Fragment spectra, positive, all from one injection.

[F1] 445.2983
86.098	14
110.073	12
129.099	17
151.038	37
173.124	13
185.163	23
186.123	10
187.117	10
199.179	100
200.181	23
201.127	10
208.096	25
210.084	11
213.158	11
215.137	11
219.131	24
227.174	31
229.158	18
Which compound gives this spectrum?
Likely formula C21H40N4O6 ([M+H]+, ion C21H41N4O6+). A better scan would help confirm this. RT = 3.2 min.
Peaks: 151.038 C8H7O3+; 185.163 C10H21N2O+; 186.123 C8H16N3O2+; 187.117 C7H15N4O2+; 199.179 C11H23N2O+; 201.127 C14H17O+; 208.096 C11H14NO3+; 213.158 C11H21N2O2+; 215.137 C10H19N2O3+; 219.131 C9H19N2O4+; 227.174 C12H23N2O2+; 229.158 C16H21O+

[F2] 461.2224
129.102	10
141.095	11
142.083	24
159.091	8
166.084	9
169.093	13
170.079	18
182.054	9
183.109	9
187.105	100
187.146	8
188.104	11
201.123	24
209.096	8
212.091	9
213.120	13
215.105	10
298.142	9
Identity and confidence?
Unknown. RT = 3.2 min

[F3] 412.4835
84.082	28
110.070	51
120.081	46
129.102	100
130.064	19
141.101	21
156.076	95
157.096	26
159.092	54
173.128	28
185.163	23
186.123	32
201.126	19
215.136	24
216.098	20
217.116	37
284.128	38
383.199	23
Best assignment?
Small ions: 130.064 C9H8N+, 129.102 C6H13N2O+. Possible markers: 130.064 (indole methylene). RT = 3.3 min

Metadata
Listed for the study as a whole: Homo sapiens, Bacteria
Acquired on: Orbitrap Fusion
Preparation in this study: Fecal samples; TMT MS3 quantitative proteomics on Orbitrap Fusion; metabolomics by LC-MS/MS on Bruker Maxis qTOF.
Project: UC Severity Multiomics MSV000082094
MassIVE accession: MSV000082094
